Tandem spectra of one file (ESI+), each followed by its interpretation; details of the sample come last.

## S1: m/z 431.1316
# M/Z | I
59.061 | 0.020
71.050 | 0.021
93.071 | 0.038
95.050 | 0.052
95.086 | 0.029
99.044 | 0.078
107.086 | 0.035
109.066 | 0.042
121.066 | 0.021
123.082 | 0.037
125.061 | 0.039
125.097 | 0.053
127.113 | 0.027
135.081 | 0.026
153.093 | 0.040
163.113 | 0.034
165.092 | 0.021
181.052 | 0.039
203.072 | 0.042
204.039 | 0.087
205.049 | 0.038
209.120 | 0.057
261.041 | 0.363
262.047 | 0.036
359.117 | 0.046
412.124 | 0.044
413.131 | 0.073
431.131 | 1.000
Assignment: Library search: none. No confident formula. By mass alone: 125.061 C7H9O2+, 109.066 C7H9O+, 107.086 C8H11+, 95.086 C7H11+, 93.071 C7H9+, 59.061 C2H7N2+. tR 2.7 min.

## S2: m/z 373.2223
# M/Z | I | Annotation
69.070 | 0.058 | C5H9+
81.070 | 0.050 | C6H9+
83.049 | 0.060 | C5H7O+
85.028 | 0.058 | C4H5O2+
95.085 | 0.177 | C7H11+
107.085 | 0.103 | C8H11+
109.065 | 0.053 | C7H9O+
109.101 | 0.720 | C8H13+
110.104 | 0.067 | 
119.086 | 0.348 | C9H11+
121.101 | 0.100 | C9H13+
123.080 | 0.102 | 
123.117 | 0.053 | C9H15+
133.101 | 0.172 | C10H13+
135.117 | 1.000 | C10H15+
136.120 | 0.111 | 
137.060 | 0.072 | C8H9O2+
137.096 | 0.135 | C9H13O+
149.132 | 0.061 | C11H17+
151.112 | 0.058 | C10H15O+
151.148 | 0.106 | C11H19+
175.148 | 0.520 | C13H19+
176.151 | 0.088 | 
179.070 | 0.076 | C10H11O3+
193.159 | 0.643 | C13H21O+
194.162 | 0.098 | 
211.169 | 0.659 | C13H23O2+
212.172 | 0.100 | 
Assignment: Ion C19H33O7+, likely [M+H]+ of C19H32O7; structure open. Likely class: Fatty Acyls. Confidence 0.98. tR 2.7 min.
Candidates for C19H32O7 [M+H]+, with the chance of each: CC1=CC(=O)CC(C)(C)C1CCC(C)OC1OC(CO)C(O)C(O)C1O: 0.12 | none of these: 0.88

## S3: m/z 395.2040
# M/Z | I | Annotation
71.050 | 0.019 | C4H7O+
85.029 | 0.015 | C4H5O2+
93.070 | 0.021 | C7H9+
95.049 | 0.024 | C6H7O+
99.045 | 0.017 | C5H7O2+
107.086 | 0.015 | C8H11+
109.066 | 0.016 | C7H9O+
119.050 | 0.014 | C8H7O+
123.045 | 0.018 | C7H7O2+
123.082 | 0.016 | 
125.097 | 0.016 | 
127.113 | 0.013 | C8H15O+
133.066 | 0.014 | 
137.060 | 0.027 | C8H9O2+
147.046 | 0.018 | 
149.061 | 0.014 | 
149.098 | 0.012 | 
151.077 | 0.020 | 
155.072 | 0.015 | 
161.060 | 0.043 | C10H9O2+
162.068 | 0.074 | 
167.072 | 0.016 | 
179.073 | 0.018 | 
181.049 | 0.024 | C9H9O4+
183.067 | 0.020 | 
209.120 | 0.018 | 
251.129 | 0.015 | C14H19O4+
395.204 | 1.000 | C19H32NaO7+ precursor
Assignment: [M+Na]+ of C19H32O7; a weak lead is Megastigm-5-en-4-one 9-glucoside, CC1=C(CCC(C)OC2OC(CO)C(O)C(O)C2O)C(C)(C)CCC1=O or something close to it. Likely class: Fatty Acyls. Another ion of the same compound would help confirm this. Confidence 0.52. tR 2.7 min.

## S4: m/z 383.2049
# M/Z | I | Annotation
71.050 | 0.054 | C4H7O+
93.071 | 0.065 | C7H9+
95.050 | 0.060 | C6H7O+
95.086 | 0.057 | C7H11+
97.066 | 0.066 | C6H9O+
99.044 | 0.178 | C5H7O2+
100.112 | 0.082 | 
105.071 | 0.053 | C8H9+
107.087 | 0.063 | C8H11+
109.065 | 0.123 | C7H9O+
109.102 | 0.058 | C8H13+
119.087 | 0.053 | C9H11+
123.042 | 0.178 | 
123.080 | 0.103 | 
125.061 | 0.057 | C7H9O2+
125.098 | 0.059 | 
133.103 | 0.055 | 
135.082 | 0.062 | 
139.077 | 0.059 | 
149.098 | 0.063 | 
165.093 | 0.073 | 
167.070 | 0.154 | C9H11O3+
181.049 | 0.079 | C9H9O4+
221.157 | 0.096 | 
249.151 | 0.076 | 
267.120 | 0.093 | 
365.195 | 0.103 | C20H29O6+ loss of H2O
383.204 | 1.000 | C20H31O7+ precursor
Assignment: Tentative composition C20H31O7+. This scan alone may not settle the call. Confidence 0.74. tR 2.7 min.

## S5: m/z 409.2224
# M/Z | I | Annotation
69.034 | 0.012 | C4H5O+
71.050 | 0.018 | C4H7O+
81.034 | 0.010 | C5H5O+
83.050 | 0.010 | C5H7O+
85.029 | 0.019 | C4H5O2+
85.066 | 0.022 | C5H9O+
87.045 | 0.011 | C4H7O2+
93.070 | 0.018 | C7H9+
95.050 | 0.023 | C6H7O+
99.044 | 0.044 | C5H7O2+
103.040 | 0.027 | C4H7O3+
107.086 | 0.017 | C8H11+
109.030 | 0.017 | C6H5O2+
109.066 | 0.026 | C7H9O+
119.087 | 0.010 | C9H11+
121.066 | 0.010 | C8H9O+
123.082 | 0.022 | 
125.061 | 0.014 | C7H9O2+
125.098 | 0.028 | 
127.039 | 0.046 | C6H7O3+
127.077 | 0.010 | C7H11O2+
135.082 | 0.010 | C9H11O+
149.097 | 0.019 | C10H13O+
167.072 | 0.026 | 
181.052 | 0.022 | 
391.210 | 0.110 | C20H32NaO6+ loss of H2O
392.218 | 0.026 | 
409.221 | 1.000 | C20H34NaO7+ precursor
Assignment: Ion C20H34NaO7+, likely [M+Na]+ of C20H34O7; structure open. Confidence 0.86. tR 2.7 min.

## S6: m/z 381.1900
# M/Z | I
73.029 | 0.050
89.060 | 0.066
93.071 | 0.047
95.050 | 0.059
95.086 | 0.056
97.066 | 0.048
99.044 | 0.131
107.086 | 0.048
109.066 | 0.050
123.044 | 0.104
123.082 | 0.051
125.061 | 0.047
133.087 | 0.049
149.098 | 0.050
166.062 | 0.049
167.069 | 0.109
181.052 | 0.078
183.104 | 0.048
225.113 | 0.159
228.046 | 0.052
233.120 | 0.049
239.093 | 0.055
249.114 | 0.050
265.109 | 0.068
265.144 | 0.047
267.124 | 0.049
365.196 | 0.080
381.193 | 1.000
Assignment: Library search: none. No confident formula. By mass alone: 107.086 C8H11+, 95.086 C7H11+, 93.071 C7H9+, 89.060 C4H9O2+, 73.029 C3H5O2+. Possible markers: 89.060 (polyethylene glycol unit). tR 2.7 min.

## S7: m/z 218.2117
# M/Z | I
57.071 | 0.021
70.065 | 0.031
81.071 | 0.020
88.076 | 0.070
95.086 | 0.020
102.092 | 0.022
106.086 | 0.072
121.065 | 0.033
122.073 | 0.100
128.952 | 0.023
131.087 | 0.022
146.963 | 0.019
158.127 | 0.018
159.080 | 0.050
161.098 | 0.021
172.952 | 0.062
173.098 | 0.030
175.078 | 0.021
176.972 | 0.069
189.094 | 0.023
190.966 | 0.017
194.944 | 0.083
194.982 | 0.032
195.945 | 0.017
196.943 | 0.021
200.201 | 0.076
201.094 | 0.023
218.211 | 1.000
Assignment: Tentative composition C12H28NO2+. tR 2.7 min.

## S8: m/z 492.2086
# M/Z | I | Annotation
71.050 | 0.116 | C4H7O+
85.028 | 0.043 | C4H5O2+
85.066 | 0.023 | 
97.029 | 0.033 | 
105.071 | 0.022 | 
109.030 | 0.023 | 
113.060 | 0.053 | C6H9O2+
127.039 | 0.050 | C6H7O3+
127.075 | 0.194 | C7H11O2+
131.070 | 0.078 | C6H11O3+
133.067 | 0.022 | 
137.060 | 0.034 | 
145.049 | 0.048 | C6H9O4+
145.086 | 1.000 | C7H13O3+
146.091 | 0.082 | 
161.060 | 0.060 | C10H9O2+
181.050 | 0.043 | C9H9O4+
191.073 | 0.042 | 
191.094 | 0.048 | 
193.089 | 0.020 | 
275.116 | 0.026 | 
279.142 | 0.027 | 
297.152 | 0.023 | 
447.345 | 0.035 | 
Assignment: Ion C21H34NO12+, likely [M+NH4]+ of C21H30O12; structure open. Confidence 0.89. tR 2.7 min.

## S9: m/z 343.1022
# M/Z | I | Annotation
69.034 | 0.038 | 
81.033 | 0.080 | C5H5O+
85.028 | 0.047 | C4H5O2+
95.050 | 0.027 | 
97.028 | 0.027 | 
99.044 | 0.033 | 
109.028 | 0.043 | C6H5O2+
123.044 | 0.023 | 
133.065 | 0.029 | 
137.060 | 0.130 | C8H9O2+
140.047 | 0.056 | 
155.070 | 0.057 | C8H11O3+
163.075 | 0.072 | C10H11O2+
177.093 | 0.032 | 
181.049 | 1.000 | C9H9O4+
182.053 | 0.118 | 
199.060 | 0.035 | 
325.091 | 0.061 | C15H17O8+ loss of H2O
Assignment: [M+H-H2O]+ of C15H20O10; a weak lead is COc1cc(C(=O)OCC2OC(O)C(O)C(O)C2O)cc(OC)c1O or something close to it. Confidence 0.51. tR 2.7 min.
Candidates for C15H20O10 [M+H-H2O]+, with the chance of each: COc1cc(C(=O)OCC2OC(O)C(O)C(O)C2O)cc(OC)c1O: 0.51 | Benzoic acid + 1O, 2MeO, O-Hex, COc1cc(C(=O)OC2OC(CO)C(O)C(O)C2O)cc(OC)c1O: 0.04 | none of these: 0.45

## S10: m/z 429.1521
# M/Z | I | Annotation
217.047 | 0.047 | C10H10NaO4+
232.070 | 1.000 | 
233.074 | 0.144 | 
234.087 | 0.097 | 
429.152 | 0.741 | C21H26NaO8+ precursor
Assignment: [M+Na]+ of C21H26O8; best candidate, uncertain: COc1cc(C(O)C(CO)Oc2c(OC)cc(C=CCO)cc2OC)ccc1O. Confidence 0.59. tR 2.7 min.
Candidates for C21H26O8 [M+Na]+, with the chance of each: COc1cc(C(O)C(CO)Oc2c(OC)cc(C=CCO)cc2OC)ccc1O: 0.59 | COc1ccc(C(O)C(CO)Oc2c(OC)cc(C=CCO)cc2OC)cc1O: 0.04 | none of these: 0.37

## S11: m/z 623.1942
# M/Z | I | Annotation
83.050 | 0.056 | C5H7O+
85.029 | 0.167 | C4H5O2+
99.045 | 0.052 | C5H7O2+
107.049 | 0.391 | C7H7O+
127.040 | 0.053 | C6H7O3+
133.119 | 0.047 | 
137.060 | 0.064 | C8H9O2+
147.081 | 0.054 | C10H11O+
149.061 | 0.052 | C9H9O2+
151.040 | 0.087 | C8H7O3+
153.091 | 0.052 | C9H13O2+
167.072 | 0.072 | C9H11O3+
175.038 | 0.102 | C10H7O3+
177.056 | 0.072 | 
181.049 | 0.681 | C9H9O4+
182.056 | 0.076 | 
187.114 | 0.075 | 
205.047 | 0.318 | 
207.067 | 0.210 | 
209.084 | 0.083 | 
282.074 | 0.176 | 
295.081 | 0.086 | 
307.155 | 0.085 | 
319.869 | 0.047 | 
401.451 | 0.052 | 
439.128 | 0.066 | 
447.351 | 0.054 | 
623.194 | 1.000 | C27H36NaO15+ precursor
Assignment: Tentative composition C27H36NaO15+. Another ion of the same compound would help confirm this. Confidence 0.71. tR 2.7 min.

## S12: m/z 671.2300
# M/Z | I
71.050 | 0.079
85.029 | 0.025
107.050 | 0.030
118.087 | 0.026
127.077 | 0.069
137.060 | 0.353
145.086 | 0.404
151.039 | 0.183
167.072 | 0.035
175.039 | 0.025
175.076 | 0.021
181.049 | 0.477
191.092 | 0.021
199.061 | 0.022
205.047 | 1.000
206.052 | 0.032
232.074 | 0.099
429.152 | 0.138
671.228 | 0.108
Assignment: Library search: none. Candidate ion formulas, none certain: C29H39N2O16+ (98% of fragment height). By mass alone: 127.077 C7H11O2+. tR 2.7 min.

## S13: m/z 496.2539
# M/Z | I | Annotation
107.049 | 1.000 | C7H7O+
108.052 | 0.079 | 
121.065 | 0.030 | 
133.065 | 0.198 | C9H9O+
134.068 | 0.022 | 
145.065 | 0.021 | 
147.080 | 0.106 | C10H11O+
161.096 | 0.053 | C11H13O+
181.049 | 0.055 | C9H9O4+
187.112 | 0.233 | C13H15O+
188.115 | 0.036 | 
281.153 | 0.178 | 
282.156 | 0.048 | 
299.163 | 0.031 | 
447.346 | 0.025 | 
Assignment: [M+NH4]+ of C25H34O9; a weak lead is OCC1OC(OC(CCc2ccc(O)cc2)CC(O)CCc2ccc(O)cc2)C(O)C(O)C1O or something close to it. Confidence 0.52. tR 2.7 min.
Candidates for C25H34O9 [M+NH4]+, with the chance of each: OCC1OC(OC(CCc2ccc(O)cc2)CC(O)CCc2ccc(O)cc2)C(O)C(O)C1O: 0.52 | OCC1OC(OC(CCc2ccc(O)cc2)C(O)CCCc2ccc(O)cc2)C(O)C(O)C1O: 0.06 | none of these: 0.42

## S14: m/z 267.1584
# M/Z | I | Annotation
97.065 | 0.109 | C6H9O+
99.044 | 0.302 | C5H7O2+
101.060 | 0.162 | C5H9O2+
107.049 | 0.231 | C7H7O+
111.080 | 0.134 | C7H11O+
121.101 | 0.126 | C9H13+
123.080 | 0.222 | 
125.060 | 0.364 | C7H9O2+
125.096 | 0.174 | 
131.086 | 0.129 | C10H11+
139.075 | 0.102 | C8H11O2+
141.091 | 0.134 | C8H13O2+
149.096 | 0.201 | C10H13O+
159.080 | 0.182 | 
167.106 | 0.188 | C10H15O2+
173.096 | 0.102 | C12H13O+ loss of C3H10O3
187.075 | 0.148 | C12H11O2+ loss of C3H12O2
189.127 | 0.208 | C13H17O+ loss of C2H6O3
191.107 | 0.257 | C12H15O2+ loss of C3H8O2
207.138 | 0.177 | C13H19O2+ loss of C2H4O2
209.117 | 0.989 | C12H17O3+ loss of C3H6O
210.120 | 0.150 | 
231.137 | 0.189 | C15H19O2+ loss of 2 H2O
249.112 | 1.000 | 
249.148 | 0.472 | C15H21O3+ loss of H2O
250.115 | 0.189 | 
250.151 | 0.111 | 
267.157 | 0.359 | C15H23O4+ precursor
Assignment: Composition C15H23O4+; not identified further. Confidence 0.98. tR 2.7 min.

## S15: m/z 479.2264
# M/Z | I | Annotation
85.029 | 0.029 | 
99.045 | 0.025 | 
107.049 | 1.000 | C7H7O+
108.052 | 0.085 | 
121.065 | 0.038 | 
131.051 | 0.065 | 
133.065 | 0.218 | C9H9O+
134.070 | 0.026 | 
137.060 | 0.077 | C8H9O2+
145.067 | 0.056 | 
147.080 | 0.095 | C10H11O+
149.060 | 0.093 | C9H9O2+
151.040 | 0.028 | 
157.065 | 0.064 | C11H9O+
161.098 | 0.064 | 
171.082 | 0.028 | 
173.062 | 0.062 | 
175.075 | 0.039 | 
181.050 | 0.046 | C9H9O4+
187.112 | 0.245 | C13H15O+
188.118 | 0.032 | 
199.078 | 0.029 | 
211.115 | 0.029 | 
269.106 | 0.036 | 
281.153 | 0.060 | C19H21O2+
282.160 | 0.023 | 
305.158 | 0.031 | 
447.346 | 0.049 | 
Assignment: [M+H]+ of C25H34O9; a weak lead is OCC1OC(OC(CCc2ccc(O)cc2)CC(O)CCc2ccc(O)cc2)C(O)C(O)C1O or something close to it. Confidence 0.58. tR 2.7 min.
Candidates for C25H34O9 [M+H]+, with the chance of each: OCC1OC(OC(CCc2ccc(O)cc2)CC(O)CCc2ccc(O)cc2)C(O)C(O)C1O: 0.58 | OCC1OC(OC(CCCCc2ccc(O)c(O)c2)CCc2ccc(O)cc2)C(O)C(O)C1O: 0.05 | none of these: 0.37

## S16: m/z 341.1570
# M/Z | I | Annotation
69.034 | 0.039 | 
81.034 | 0.072 | C5H5O+
85.028 | 0.044 | C4H5O2+
97.028 | 0.029 | 
99.044 | 0.030 | 
109.028 | 0.044 | C6H5O2+
137.060 | 0.023 | 
140.047 | 0.053 | 
155.070 | 0.053 | C8H11O3+
169.049 | 0.184 | C8H9O4+
170.057 | 0.138 | 
171.064 | 0.023 | 
181.049 | 1.000 | C9H9O4+
199.060 | 0.037 | 
267.156 | 0.145 | C13H24NaO4+ loss of C2H2O3
268.159 | 0.024 | 
325.091 | 0.061 | 
341.157 | 0.597 | C15H26NaO7+ precursor
Assignment: Tentative composition C15H26NaO7+. Another ion of the same compound would help confirm this. Confidence 0.51. tR 2.8 min.

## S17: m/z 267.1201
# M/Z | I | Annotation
69.034 | 0.114 | C4H5O+
85.065 | 0.086 | C5H9O+
99.044 | 0.214 | C5H7O2+
101.023 | 0.148 | C4H5O3+
107.049 | 0.104 | C7H7O+
111.080 | 0.084 | C7H11O+
121.103 | 0.095 | C9H13+
123.080 | 0.164 | 
125.060 | 0.228 | C7H9O2+
125.096 | 0.087 | 
127.075 | 0.091 | C7H11O2+
131.086 | 0.084 | C10H11+
149.096 | 0.129 | C10H13O+
150.093 | 0.566 | 
163.114 | 0.103 | 
167.107 | 0.104 | C10H15O2+
168.102 | 0.451 | 
189.127 | 0.121 | C13H17O+ loss of CH2O4
191.106 | 0.177 | C12H15O2+ loss of C2H4O3
204.102 | 0.528 | 
207.138 | 0.139 | 
209.117 | 0.562 | C12H17O3+ loss of C2H2O2
210.120 | 0.091 | 
231.137 | 0.110 | 
249.116 | 0.389 | 
249.152 | 0.304 | 
250.112 | 0.376 | 
267.124 | 1.000 | C14H19O5+ precursor
Assignment: Tentative composition C14H19O5+. This scan alone may not settle the call. Confidence 0.82. tR 2.8 min.

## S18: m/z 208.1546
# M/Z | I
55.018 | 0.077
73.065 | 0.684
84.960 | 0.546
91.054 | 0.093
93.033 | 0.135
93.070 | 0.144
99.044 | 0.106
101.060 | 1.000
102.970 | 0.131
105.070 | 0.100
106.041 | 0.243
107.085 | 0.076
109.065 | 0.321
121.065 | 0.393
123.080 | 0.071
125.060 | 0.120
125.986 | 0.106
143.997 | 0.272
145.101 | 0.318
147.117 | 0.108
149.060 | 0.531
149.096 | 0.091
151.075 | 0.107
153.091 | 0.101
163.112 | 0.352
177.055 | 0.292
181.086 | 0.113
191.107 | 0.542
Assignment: Ion C9H22NO4+, likely [M+NH4]+ of C9H18O4; structure open. Much of the strong signal is not assigned to this ion. tR 2.8 min.

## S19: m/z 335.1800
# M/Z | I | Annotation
85.065 | 0.015 | C5H9O+
93.071 | 0.018 | C7H9+
95.049 | 0.034 | C6H7O+
99.044 | 0.022 | C5H7O2+
107.086 | 0.014 | C8H11+
109.066 | 0.016 | C7H9O+
109.102 | 0.017 | C8H13+
111.044 | 0.034 | C6H7O2+
121.102 | 0.016 | C9H13+
123.082 | 0.016 | 
125.097 | 0.017 | 
135.082 | 0.017 | 
135.119 | 0.014 | 
149.098 | 0.018 | 
153.127 | 0.022 | C10H17O+
163.111 | 0.045 | C11H15O+
181.049 | 0.037 | C9H9O4+
181.122 | 0.054 | C11H17O2+
191.107 | 0.068 | C12H15O2+
209.120 | 0.017 | 
227.127 | 0.083 | 
251.125 | 0.036 | 
277.108 | 0.014 | 
283.153 | 0.166 | 
301.164 | 0.077 | 
317.177 | 0.018 | 
319.157 | 0.018 | 
335.182 | 1.000 | C17H28NaO5+ precursor
Assignment: Ion C17H28NaO5+, likely [M+Na]+ of C17H28O5; structure open. This scan alone may not settle the call. Confidence 0.73. tR 2.8 min.

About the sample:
Organism: Homo sapiens
MS platform: Q Exactive
Preparation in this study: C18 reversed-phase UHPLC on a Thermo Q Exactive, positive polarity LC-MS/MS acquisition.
Material: feces
Method: C18 RP-UHPLC, positive mode, Q Exactive
Dataset: ONR HumanStudy
Repository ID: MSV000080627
